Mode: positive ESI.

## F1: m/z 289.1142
x = 143.0564 h = 1000 label = C4H7N4O2+
Interpretation: Ion formula probably C10H17N4O6+. Collision energy 27.5.

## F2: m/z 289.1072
x = 274.0468 h = 41 | x = 179.0705 h = 94 label = C10H11O3+ | x = 173.1326 h = 55 label = C13H17+ | x = 161.1327 h = 56 | x = 159.1168 h = 70 label = C12H15+ | x = 153.0547 h = 819 label = C8H9O3+ | x = 149.0599 h = 71 label = C9H9O2+ | x = 147.1169 h = 63 | x = 147.0442 h = 481 label = C9H7O2+ | x = 145.1012 h = 51 label = C11H13+ | x = 138.0312 h = 76 | x = 135.1169 h = 51 | x = 135.0441 h = 44 label = C8H7O2+ | x = 133.1012 h = 73 label = C10H13+ | x = 131.0857 h = 49 label = C10H11+ | x = 123.0443 h = 1000 label = C7H7O2+ | x = 121.1015 h = 83 label = C9H13+ | x = 119.0858 h = 87 label = C9H11+ | x = 119.0495 h = 186 label = C8H7O+ | x = 109.1016 h = 101 label = C8H13+ | x = 107.0860 h = 102 label = C8H11+ | x = 105.0704 h = 112 label = C8H9+ | x = 95.0860 h = 137 label = C7H11+ | x = 95.0495 h = 64 label = C6H7O+ | x = 93.0705 h = 110 label = C7H9+ | x = 91.0548 h = 219 label = C7H7+ | x = 83.0862 h = 44 label = C6H11+ | x = 81.0706 h = 178 label = C6H9+ | x = 79.0549 h = 60 label = C6H7+ | x = 69.0707 h = 98 label = C5H9+ | x = 67.0551 h = 95 label = C5H7+ | x = 55.0551 h = 75 label = C4H7+
Interpretation: C16H17O5+; most likely C16H16O5 as [M+H]+. No structure assigned. Collision energy 27.5.
Possible structures for C16H16O5 [M+H]+ (probability): COc1ccc(C2COc3cc(O)ccc3C2)c(O)c1O 31% | COc1cc(O)cc2c1CCC(c1c(O)cccc1O)O2 18% | COc1cc(O)cc(O)c1CC1COc2cc(O)ccc21 6% | other 45%

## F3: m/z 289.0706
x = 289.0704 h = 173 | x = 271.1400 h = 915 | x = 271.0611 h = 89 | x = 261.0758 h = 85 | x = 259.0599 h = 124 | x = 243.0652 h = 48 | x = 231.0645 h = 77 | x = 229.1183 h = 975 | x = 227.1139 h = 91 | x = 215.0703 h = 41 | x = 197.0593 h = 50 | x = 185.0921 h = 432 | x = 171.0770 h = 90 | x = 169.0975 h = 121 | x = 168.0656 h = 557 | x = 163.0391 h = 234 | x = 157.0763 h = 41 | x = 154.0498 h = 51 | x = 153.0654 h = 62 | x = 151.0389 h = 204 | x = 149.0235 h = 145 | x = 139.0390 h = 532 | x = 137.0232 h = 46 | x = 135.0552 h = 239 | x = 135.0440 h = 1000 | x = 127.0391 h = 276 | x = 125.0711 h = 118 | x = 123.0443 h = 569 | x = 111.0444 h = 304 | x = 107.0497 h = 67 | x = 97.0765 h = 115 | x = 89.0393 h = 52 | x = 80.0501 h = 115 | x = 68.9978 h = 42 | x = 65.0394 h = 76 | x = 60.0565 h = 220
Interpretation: C15H13O6+; most likely C15H12O6 as [M+H]+. No structure assigned. Collision energy 27.5.

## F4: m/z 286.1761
x = 286.1761 h = 652 label = C13H24N3O4+ (precursor) | x = 254.1500 h = 211 label = C12H20N3O3+ | x = 240.1706 h = 82 label = C12H22N3O2+ | x = 236.1395 h = 70 label = C12H18N3O2+ | x = 208.1445 h = 107 label = C11H18N3O+ | x = 190.1341 h = 81 label = C11H16N3+ | x = 163.1231 h = 498 label = C10H15N2+ | x = 156.0769 h = 112 label = C6H10N3O2+ | x = 140.0704 h = 41 label = C7H10NO2+ | x = 112.0761 h = 74 | x = 110.0717 h = 1000 label = C5H8N3+ | x = 95.0610 h = 145 label = C5H7N2+ | x = 93.0452 h = 67 label = C5H5N2+ | x = 83.0611 h = 106 label = C4H7N2+ | x = 81.0705 h = 113 label = C6H9+ | x = 71.0499 h = 47 label = C4H7O+ | x = 70.0660 h = 88 label = C4H8N+ | x = 61.0293 h = 47 label = C2H5O2+
Interpretation: C13H24N3O4+; most likely C13H23N3O4 as [M+H]+. No structure assigned. Collision energy 27.5.

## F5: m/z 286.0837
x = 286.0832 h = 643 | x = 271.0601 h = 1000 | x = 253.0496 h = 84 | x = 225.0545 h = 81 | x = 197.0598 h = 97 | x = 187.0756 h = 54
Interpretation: Candidate ion formulas, none certain: C12H17NO5P+ (84% of fragment height). Top candidate: [M+H]+ of C12H16NO5P. Collision energy 27.5.

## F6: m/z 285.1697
x = 285.1696 h = 212 label = C15H25O5+ (precursor) | x = 270.0517 h = 51 | x = 267.1591 h = 136 label = C15H23O4+ | x = 253.0857 h = 60 | x = 211.1324 h = 131 label = C12H19O3+ | x = 193.1225 h = 500 label = C12H17O2+ | x = 175.1120 h = 134 label = C12H15O+ | x = 165.1275 h = 128 label = C11H17O+ | x = 157.1012 h = 111 label = C12H13+ | x = 147.1170 h = 310 label = C11H15+ | x = 133.1017 h = 57 label = C10H13+ | x = 131.0860 h = 88 label = C10H11+ | x = 129.0698 h = 85 label = C10H9+ | x = 123.1172 h = 107 label = C9H15+ | x = 121.1015 h = 121 label = C9H13+ | x = 119.0859 h = 200 label = C9H11+ | x = 111.0808 h = 110 label = C7H11O+ | x = 107.0861 h = 92 label = C8H11+ | x = 107.0497 h = 70 label = C7H7O+ | x = 105.0703 h = 273 label = C8H9+ | x = 97.0654 h = 53 label = C6H9O+ | x = 95.0861 h = 112 label = C7H11+ | x = 95.0497 h = 262 label = C6H7O+ | x = 93.0705 h = 134 label = C7H9+ | x = 91.0548 h = 248 label = C7H7+ | x = 85.0292 h = 89 label = C4H5O2+ | x = 83.0862 h = 235 label = C6H11+ | x = 83.0499 h = 91 label = C5H7O+ | x = 81.0706 h = 479 label = C6H9+ | x = 81.0342 h = 1000 label = C5H5O+ | x = 79.0550 h = 167 label = C6H7+ | x = 71.0500 h = 62 label = C4H7O+ | x = 69.0708 h = 93 label = C5H9+ | x = 67.0551 h = 223 label = C5H7+ | x = 57.0344 h = 139 label = C3H5O+ | x = 55.0551 h = 109 label = C4H7+
Interpretation: C15H25O5+; most likely C15H24O5 as [M+H]+. No structure assigned. Collision energy 27.5.
Possible structures for C15H24O5 [M+H]+ (probability): O=C(CCCCCCCc1ccco1)OCC(O)CO (in silico) 11% | CCC=CCC1C(=O)CCC1CC(=O)OCC(O)CO 10% | other 79%

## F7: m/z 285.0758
x = 285.0756 h = 1000 label = C16H13O5+ (precursor) | x = 270.0517 h = 16 label = C15H10O5+• | x = 267.0645 h = 30 label = C16H11O4+ | x = 257.0821 h = 13 | x = 253.0869 h = 10 | x = 252.0416 h = 14 label = C15H8O4+• | x = 242.0571 h = 39 label = C14H10O4+• | x = 239.0702 h = 84 label = C15H11O3+ | x = 229.0859 h = 102 label = C14H13O3+ | x = 224.0468 h = 43 label = C14H8O3+• | x = 215.0693 h = 10 | x = 214.0625 h = 18 label = C13H10O3+• | x = 211.0753 h = 49 label = C14H11O2+ | x = 201.0909 h = 16 label = C13H13O2+ | x = 196.0519 h = 38 label = C13H8O2+• | x = 186.0670 h = 11 label = C12H10O2+• | x = 183.0804 h = 28 label = C13H11O+ | x = 168.0570 h = 25 label = C12H8O+• | x = 165.1275 h = 9 | x = 161.0233 h = 19 label = C9H5O3+ | x = 158.0721 h = 10 | x = 153.0701 h = 8 label = C12H9+ | x = 151.0390 h = 103 label = C8H7O3+ | x = 147.1167 h = 15 | x = 135.0440 h = 15 label = C8H7O2+ | x = 123.0446 h = 13 label = C7H7O2+ | x = 119.0856 h = 12 | x = 107.0497 h = 10 label = C7H7O+ | x = 105.0705 h = 12 label = C8H9+ | x = 105.0337 h = 14 label = C7H5O+ | x = 95.0495 h = 15 label = C6H7O+ | x = 91.0546 h = 10 label = C7H7+ | x = 81.0705 h = 21 | x = 79.0550 h = 10 label = C6H7+ | x = 69.9779 h = 9 | x = 67.0549 h = 8 label = C5H7+
Interpretation: Tentatively COc1ccc2c(c1)OC(=Cc1ccc(O)c(O)c1)C2=O or a related isomer (C16H12O5, [M+H]+). Collision energy 27.5.
Possible structures for C16H12O5 [M+H]+ (probability): COc1ccc2c(c1)OC(=Cc1ccc(O)c(O)c1)C2=O 21% | 3-(3,4-dihydroxyphenyl)-7-methoxychromen-4-one, COc1ccc2c(=O)c(-c3ccc(O)c(O)c3)coc2c1 (in silico) 9% | COc1ccc2c(c1)C(=O)C(=Cc1ccc(O)c(O)c1)O2 6% | other 64%

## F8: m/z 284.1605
x = 284.1609 h = 135 label = C13H22N3O4+ (precursor) | x = 253.0857 h = 44 | x = 221.1284 h = 50 label = C12H17N2O2+ | x = 147.0765 h = 508 label = C5H11N2O3+ | x = 138.0914 h = 1000 label = C8H12NO+ | x = 130.0500 h = 697 label = C5H8NO3+ | x = 129.0659 h = 104 label = C5H9N2O2+ | x = 126.0916 h = 78 label = C7H12NO+ | x = 101.0715 h = 41 label = C4H9N2O+ | x = 84.0451 h = 516 label = C4H6NO+ | x = 70.0659 h = 61 label = C4H8N+
Interpretation: Ion formula probably C13H22N3O4+. Collision energy 27.5.

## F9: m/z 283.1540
x = 283.1534 h = 224 label = C15H23O5+ (precursor) | x = 227.1278 h = 1000 label = C12H19O4+ | x = 183.0294 h = 49 label = C8H7O5+ | x = 181.1221 h = 163 label = C11H17O2+ | x = 165.0182 h = 78 | x = 163.1118 h = 700 label = C11H15O+ | x = 145.1013 h = 315 label = C11H13+ | x = 135.1169 h = 520 label = C10H15+ | x = 121.1013 h = 165 label = C9H13+ | x = 121.0652 h = 76 label = C8H9O+ | x = 121.0286 h = 104 label = C7H5O2+ | x = 119.0858 h = 130 label = C9H11+ | x = 117.0702 h = 117 label = C9H9+ | x = 107.0859 h = 338 label = C8H11+ | x = 107.0495 h = 120 label = C7H7O+ | x = 105.0702 h = 85 label = C8H9+ | x = 99.0447 h = 49 label = C5H7O2+ | x = 97.0651 h = 45 label = C6H9O+ | x = 97.0289 h = 50 label = C5H5O2+ | x = 95.0861 h = 428 label = C7H11+ | x = 95.0497 h = 96 label = C6H7O+ | x = 93.0704 h = 461 label = C7H9+ | x = 91.0547 h = 119 label = C7H7+ | x = 83.0861 h = 84 label = C6H11+ | x = 83.0498 h = 48 label = C5H7O+ | x = 81.0706 h = 243 label = C6H9+ | x = 79.0549 h = 272 label = C6H7+ | x = 71.0501 h = 44 label = C4H7O+ | x = 69.0707 h = 71 label = C5H9+ | x = 67.0550 h = 210 label = C5H7+ | x = 57.0344 h = 138 label = C3H5O+ | x = 55.0551 h = 138 label = C4H7+ | x = 55.0187 h = 52 label = C3H3O+
Interpretation: C15H23O5+; most likely C15H22O5 as [M+H]+. No structure assigned. Collision energy 27.5.

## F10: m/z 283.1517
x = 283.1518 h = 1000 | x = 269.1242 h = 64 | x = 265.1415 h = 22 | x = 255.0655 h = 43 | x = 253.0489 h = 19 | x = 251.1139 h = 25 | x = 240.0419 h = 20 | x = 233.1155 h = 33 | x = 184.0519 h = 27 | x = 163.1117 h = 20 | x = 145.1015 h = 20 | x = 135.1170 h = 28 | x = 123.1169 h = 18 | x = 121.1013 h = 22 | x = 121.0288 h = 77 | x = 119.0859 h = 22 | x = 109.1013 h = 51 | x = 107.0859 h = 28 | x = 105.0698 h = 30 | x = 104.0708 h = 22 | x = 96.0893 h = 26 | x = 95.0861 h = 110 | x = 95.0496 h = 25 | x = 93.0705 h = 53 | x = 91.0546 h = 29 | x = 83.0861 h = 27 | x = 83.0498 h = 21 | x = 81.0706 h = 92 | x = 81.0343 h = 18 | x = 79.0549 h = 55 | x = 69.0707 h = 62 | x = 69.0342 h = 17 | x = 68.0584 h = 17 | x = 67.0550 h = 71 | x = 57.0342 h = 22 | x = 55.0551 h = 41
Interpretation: Losses from the precursor: H2O to 265.1415. By mass alone: 145.1015 C11H13+, 123.1169 C9H15+, 121.1013 C9H13+, 119.0859 C9H11+, 109.1013 C8H13+, 107.0859 C8H11+, 105.0698 C8H9+, 104.0708 C4H10NO2+, 95.0861 C7H11+, 93.0705 C7H9+, 91.0546 C7H7+, 83.0861 C6H11+. Often a marker: 91.0546 (benzyl or tropylium); isomers are possible. Collision energy 27.5.

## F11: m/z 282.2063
x = 282.2063 h = 696 label = C16H28NO3+ (precursor) | x = 238.1802 h = 1000 label = C14H24NO2+ | x = 208.1333 h = 45 label = C12H18NO2+ | x = 183.0288 h = 86 | x = 165.0184 h = 123 | x = 152.1435 h = 153 label = C10H18N+ | x = 150.1278 h = 46 label = C10H16N+ | x = 87.0447 h = 172 label = C4H7O2+
Interpretation: Ion formula probably C16H28NO3+. Collision energy 27.5.

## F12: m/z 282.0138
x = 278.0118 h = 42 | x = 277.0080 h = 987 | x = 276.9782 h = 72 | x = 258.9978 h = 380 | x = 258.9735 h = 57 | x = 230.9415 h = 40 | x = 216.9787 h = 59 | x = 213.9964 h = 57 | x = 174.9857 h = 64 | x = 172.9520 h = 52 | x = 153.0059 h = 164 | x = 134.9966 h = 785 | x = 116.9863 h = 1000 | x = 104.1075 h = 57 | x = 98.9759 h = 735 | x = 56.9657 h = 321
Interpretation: Reads as calcium adduct ion (CaC6H12NO9+). Collision energy 27.5.

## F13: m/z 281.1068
x = 281.1067 h = 683 label = C12H17N4O2S+ (precursor) | x = 165.0773 h = 66 label = C7H9N4O+ | x = 123.0793 h = 1000 label = C6H9N3+• | x = 122.0715 h = 204 label = C6H8N3+ | x = 82.0532 h = 81 | x = 81.0454 h = 124 label = C4H5N2+
Interpretation: Tentatively Cc1ncc(Cn2c(C)c(CCO)sc2=O)c(N)n1 (C12H16N4O2S, [M+H]+). Collision energy 27.5.
Possible structures for C12H16N4O2S [M+H]+ (probability): Cc1ncc(Cn2c(C)c(CCO)sc2=O)c(N)n1 66% | other 34%

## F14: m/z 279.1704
x = 279.1702 h = 45 label = C15H23N2O3+ (precursor) | x = 166.0865 h = 95 label = C9H12NO2+ | x = 149.0234 h = 97 label = C8H5O3+ | x = 120.0811 h = 747 label = C8H10N+ | x = 103.0547 h = 46 label = C8H7+ | x = 86.0971 h = 1000 label = C5H12N+
Interpretation: Tentatively H-Leu-Phe-OH, CC(C)CC(N)C(=O)NC(Cc1ccccc1)C(=O)O or a related isomer (C15H22N2O3, [M+H]+). Likely class: Carboxylic acids and derivatives. Collision energy 27.5.
Possible structures for C15H22N2O3 [M+H]+ (probability): H-Leu-Phe-OH, CC(C)CC(N)C(=O)NC(Cc1ccccc1)C(=O)O 53% | H-Ile-Phe, CCC(C)C(N)C(=O)NC(Cc1ccccc1)C(=O)O 6% | other 41%

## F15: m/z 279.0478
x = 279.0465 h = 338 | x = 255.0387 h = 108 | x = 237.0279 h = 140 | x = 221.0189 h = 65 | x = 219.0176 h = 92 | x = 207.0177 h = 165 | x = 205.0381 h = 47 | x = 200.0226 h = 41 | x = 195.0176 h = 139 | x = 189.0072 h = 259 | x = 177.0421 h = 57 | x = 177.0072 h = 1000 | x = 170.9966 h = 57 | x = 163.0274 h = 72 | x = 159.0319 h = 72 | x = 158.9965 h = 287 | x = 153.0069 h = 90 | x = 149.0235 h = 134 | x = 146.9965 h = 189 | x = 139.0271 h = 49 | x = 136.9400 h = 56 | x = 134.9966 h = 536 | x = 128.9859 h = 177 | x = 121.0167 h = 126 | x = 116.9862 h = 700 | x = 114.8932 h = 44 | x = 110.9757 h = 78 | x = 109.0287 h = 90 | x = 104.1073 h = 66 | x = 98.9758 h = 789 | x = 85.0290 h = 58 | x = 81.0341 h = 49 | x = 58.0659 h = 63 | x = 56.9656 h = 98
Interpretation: Reads as calcium adduct ion (CaC5H16N2O7Na+). Collision energy 27.5.

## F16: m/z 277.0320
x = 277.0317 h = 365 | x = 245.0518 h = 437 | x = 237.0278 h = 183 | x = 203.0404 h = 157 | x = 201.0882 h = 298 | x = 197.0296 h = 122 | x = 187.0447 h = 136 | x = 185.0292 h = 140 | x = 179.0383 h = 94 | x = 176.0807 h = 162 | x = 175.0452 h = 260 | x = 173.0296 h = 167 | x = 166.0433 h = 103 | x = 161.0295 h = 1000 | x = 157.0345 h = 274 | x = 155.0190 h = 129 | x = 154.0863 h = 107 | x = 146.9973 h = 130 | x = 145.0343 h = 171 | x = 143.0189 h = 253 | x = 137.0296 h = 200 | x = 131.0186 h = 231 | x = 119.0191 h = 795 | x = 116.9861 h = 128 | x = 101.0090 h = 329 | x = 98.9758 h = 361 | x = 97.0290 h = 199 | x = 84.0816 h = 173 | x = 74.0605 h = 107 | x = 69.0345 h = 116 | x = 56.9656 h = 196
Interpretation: By mass alone: 97.0290 C5H5O2+, 74.0605 C3H8NO+. Collision energy 27.5.

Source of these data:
Source given for the study: Wisteria sinensis
Acquired on: Q Exactive
Data set: Reference metabolome of Wisteria sinensis, several tissues, redundant spectra removed
